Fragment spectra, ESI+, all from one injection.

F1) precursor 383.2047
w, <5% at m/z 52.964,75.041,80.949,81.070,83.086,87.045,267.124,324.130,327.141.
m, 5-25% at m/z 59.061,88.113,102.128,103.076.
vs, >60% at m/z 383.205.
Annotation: Ion formula probably C18H32NaO7+. This scan alone may not settle the call. Retention time: 913 s.

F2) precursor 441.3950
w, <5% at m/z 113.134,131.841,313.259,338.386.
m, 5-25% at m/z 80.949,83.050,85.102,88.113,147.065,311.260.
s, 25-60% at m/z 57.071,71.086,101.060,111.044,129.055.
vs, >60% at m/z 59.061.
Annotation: Likely formula C27H52O4 ([M+H]+, ion C27H53O4+). Retention time: 916 s.
Candidates for C27H52O4 [M+H]+, with the chance of each: CCCCCCCCCCCCCOC(=O)CCCCC(=O)OCCCCCCCC (in silico) (0.14); none of these (0.86)

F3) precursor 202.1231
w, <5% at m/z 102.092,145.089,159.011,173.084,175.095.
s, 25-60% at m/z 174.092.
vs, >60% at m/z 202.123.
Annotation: [M+H]+ of C13H15NO; best candidate, uncertain: 6-ethoxy-2,4-dimethylquinoline, CCOc1ccc2nc(C)cc(C)c2c1. Retention time: 919 s.
Candidates for C13H15NO [M+H]+, with the chance of each: 6-ethoxy-2,4-dimethylquinoline, CCOc1ccc2nc(C)cc(C)c2c1 (0.66); none of these (0.34)

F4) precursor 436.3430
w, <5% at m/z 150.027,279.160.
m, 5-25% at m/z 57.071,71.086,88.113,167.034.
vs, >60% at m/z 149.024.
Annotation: Likely formula C26H42O4 ([M+NH4]+, ion C26H46NO4+). Class: Benzene and substituted derivatives. Retention time: 919 s.
Candidates for C26H42O4 [M+NH4]+, with the chance of each: Dinonyl phthalate, CCCCCCCCCOC(=O)c1ccccc1C(=O)OCCCCCCCCC (0.11); Octyl decyl phthalate, CCCCCCCCCCOC(=O)c1ccccc1C(=O)OCCCCCCCC (0.05); 1-O-heptyl 2-O-undecyl benzene-1,2-dicarboxylate, CCCCCCCCCCCOC(=O)c1ccccc1C(=O)OCCCCCCC (0.04); bis(2-ethylheptyl) benzene-1,2-dicarboxylate, CCCCCC(CC)COC(=O)c1ccccc1C(=O)OCC(CC)CCCCC (0.03); none of these (0.77)

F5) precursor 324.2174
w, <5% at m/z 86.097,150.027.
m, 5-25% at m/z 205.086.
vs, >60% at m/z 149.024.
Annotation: [M+NH4]+ of C18H26O4; a weak lead is 2-O-(3-methylbutyl) 1-O-pentyl benzene-1,2-dicarboxylate, CCCCCOC(=O)c1ccccc1C(=O)OCCC(C)C or something close to it. Retention time: 921 s.

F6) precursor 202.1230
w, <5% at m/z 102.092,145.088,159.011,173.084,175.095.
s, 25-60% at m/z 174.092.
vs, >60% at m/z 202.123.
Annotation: [M+H]+ of C13H15NO; best candidate, uncertain: 6-ethoxy-2,4-dimethylquinoline, CCOc1ccc2nc(C)cc(C)c2c1. Retention time: 928 s.
Candidates for C13H15NO [M+H]+, with the chance of each: 6-ethoxy-2,4-dimethylquinoline, CCOc1ccc2nc(C)cc(C)c2c1 (0.66); none of these (0.34)

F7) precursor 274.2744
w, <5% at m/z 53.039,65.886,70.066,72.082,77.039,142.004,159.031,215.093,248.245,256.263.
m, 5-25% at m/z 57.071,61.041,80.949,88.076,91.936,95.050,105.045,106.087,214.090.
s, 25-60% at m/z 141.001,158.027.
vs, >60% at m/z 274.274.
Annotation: The ion is C16H36NO2+. Some main peaks are unassigned, so the spectrum may be mixed. Retention time: 929 s.

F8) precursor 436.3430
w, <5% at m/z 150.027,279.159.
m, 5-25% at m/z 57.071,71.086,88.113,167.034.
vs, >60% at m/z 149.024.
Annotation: Likely formula C26H42O4 ([M+NH4]+, ion C26H46NO4+). Class: Benzene and substituted derivatives. Retention time: 930 s.
Candidates for C26H42O4 [M+NH4]+, with the chance of each: Dinonyl phthalate, CCCCCCCCCOC(=O)c1ccccc1C(=O)OCCCCCCCCC (0.11); Octyl decyl phthalate, CCCCCCCCCCOC(=O)c1ccccc1C(=O)OCCCCCCCC (0.05); 1-O-heptyl 2-O-undecyl benzene-1,2-dicarboxylate, CCCCCCCCCCCOC(=O)c1ccccc1C(=O)OCCCCCCC (0.04); bis(2-ethylheptyl) benzene-1,2-dicarboxylate, CCCCCC(CC)COC(=O)c1ccccc1C(=O)OCC(CC)CCCCC (0.03); none of these (0.77)

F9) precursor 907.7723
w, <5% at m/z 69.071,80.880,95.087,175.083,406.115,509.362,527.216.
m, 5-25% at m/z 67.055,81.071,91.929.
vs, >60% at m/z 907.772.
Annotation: Tentatively the lipid HexCer 48:4;O2 (C54H99NO8, [M+NH4]+). Retention time: 932 s.

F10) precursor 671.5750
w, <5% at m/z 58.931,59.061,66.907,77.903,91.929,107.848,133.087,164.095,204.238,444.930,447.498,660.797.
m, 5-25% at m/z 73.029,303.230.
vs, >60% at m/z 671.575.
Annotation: The ion is C45H76NaO2+. This scan alone may not settle the call. Retention time: 934 s.

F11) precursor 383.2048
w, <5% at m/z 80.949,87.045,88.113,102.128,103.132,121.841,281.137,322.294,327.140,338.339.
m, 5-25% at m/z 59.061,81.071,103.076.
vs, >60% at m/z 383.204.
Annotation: Ion formula probably C18H32NaO7+. Retention time: 935 s.

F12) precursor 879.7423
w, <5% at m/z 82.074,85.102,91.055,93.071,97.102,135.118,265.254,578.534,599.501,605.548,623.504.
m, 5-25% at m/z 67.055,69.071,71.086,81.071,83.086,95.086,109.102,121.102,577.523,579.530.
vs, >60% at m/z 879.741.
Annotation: Likely formula C55H100O6 ([M+Na]+, ion C55H100NaO6+). Class: Glycerolipids. This scan alone may not settle the call. Retention time: 936 s.

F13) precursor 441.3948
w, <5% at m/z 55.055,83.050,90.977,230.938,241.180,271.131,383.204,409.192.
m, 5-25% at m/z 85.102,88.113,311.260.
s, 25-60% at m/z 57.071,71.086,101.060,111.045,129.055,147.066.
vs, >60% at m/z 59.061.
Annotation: Likely formula C27H52O4 ([M+H]+, ion C27H53O4+). Class: Fatty Acyls. Retention time: 938 s.
Candidates for C27H52O4 [M+H]+, with the chance of each: CCCCCCCCCCCCCOC(=O)CCCCC(=O)OCCCCCCCC (in silico) (0.14); none of these (0.86)

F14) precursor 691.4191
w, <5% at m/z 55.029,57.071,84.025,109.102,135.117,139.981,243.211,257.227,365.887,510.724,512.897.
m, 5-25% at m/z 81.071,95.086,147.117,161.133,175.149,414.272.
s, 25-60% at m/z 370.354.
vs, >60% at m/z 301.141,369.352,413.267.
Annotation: Ion formula probably C40H60NaO8+. Retention time: 942 s.

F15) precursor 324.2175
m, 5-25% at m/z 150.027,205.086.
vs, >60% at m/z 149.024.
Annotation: [M+NH4]+ of C18H26O4; a weak lead is 2-O-(3-methylbutyl) 1-O-pentyl benzene-1,2-dicarboxylate, CCCCCOC(=O)c1ccccc1C(=O)OCCC(C)C or something close to it. Class: Benzene and substituted derivatives. Retention time: 943 s.

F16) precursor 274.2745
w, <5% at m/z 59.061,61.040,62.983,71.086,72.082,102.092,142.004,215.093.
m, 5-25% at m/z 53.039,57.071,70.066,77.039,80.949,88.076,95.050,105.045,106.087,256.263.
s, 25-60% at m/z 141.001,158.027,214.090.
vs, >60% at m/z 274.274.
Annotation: The ion is C16H36NO2+. Some main peaks are unassigned, so the spectrum may be mixed. Retention time: 943 s.

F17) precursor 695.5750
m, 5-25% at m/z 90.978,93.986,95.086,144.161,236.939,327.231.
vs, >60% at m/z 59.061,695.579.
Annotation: Ion formula probably C47H76NaO2+. Retention time: 944 s.

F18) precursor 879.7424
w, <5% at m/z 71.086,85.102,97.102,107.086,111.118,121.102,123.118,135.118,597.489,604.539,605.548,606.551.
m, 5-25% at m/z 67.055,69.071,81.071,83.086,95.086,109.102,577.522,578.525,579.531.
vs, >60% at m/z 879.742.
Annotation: Likely formula C55H100O6 ([M+Na]+, ion C55H100NaO6+). This scan alone may not settle the call. Retention time: 945 s.

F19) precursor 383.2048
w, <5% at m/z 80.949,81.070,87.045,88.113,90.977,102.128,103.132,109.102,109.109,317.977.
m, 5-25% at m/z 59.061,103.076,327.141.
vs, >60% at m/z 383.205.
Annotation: Ion formula probably C18H32NaO7+. Retention time: 945 s.

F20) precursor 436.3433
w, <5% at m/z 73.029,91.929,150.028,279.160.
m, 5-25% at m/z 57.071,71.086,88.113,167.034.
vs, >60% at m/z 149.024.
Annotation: Likely formula C26H42O4 ([M+NH4]+, ion C26H46NO4+). Retention time: 948 s.
Candidates for C26H42O4 [M+NH4]+, with the chance of each: Dinonyl phthalate, CCCCCCCCCOC(=O)c1ccccc1C(=O)OCCCCCCCCC (0.11); Octyl decyl phthalate, CCCCCCCCCCOC(=O)c1ccccc1C(=O)OCCCCCCCC (0.05); 1-O-heptyl 2-O-undecyl benzene-1,2-dicarboxylate, CCCCCCCCCCCOC(=O)c1ccccc1C(=O)OCCCCCCC (0.04); bis(2-ethylheptyl) benzene-1,2-dicarboxylate, CCCCCC(CC)COC(=O)c1ccccc1C(=O)OCC(CC)CCCCC (0.03); none of these (0.77)

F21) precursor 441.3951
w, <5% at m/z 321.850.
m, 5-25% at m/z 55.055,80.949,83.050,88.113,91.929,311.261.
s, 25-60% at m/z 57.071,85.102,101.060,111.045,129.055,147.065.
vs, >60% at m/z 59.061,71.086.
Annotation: Likely formula C27H52O4 ([M+H]+, ion C27H53O4+). Retention time: 949 s.
Candidates for C27H52O4 [M+H]+, with the chance of each: CCCCCCCCCCCCCOC(=O)CCCCC(=O)OCCCCCCCC (in silico) (0.14); none of these (0.86)

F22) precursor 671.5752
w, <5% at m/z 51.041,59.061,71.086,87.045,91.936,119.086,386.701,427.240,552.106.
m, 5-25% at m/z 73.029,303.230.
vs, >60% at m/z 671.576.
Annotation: Likely formula C45H76O2 ([M+Na]+, ion C45H76NaO2+). This scan alone may not settle the call. Retention time: 956 s.

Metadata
Species: Homo sapiens
Material: plasma
Extract: chloroform/methanol (2:1)
Data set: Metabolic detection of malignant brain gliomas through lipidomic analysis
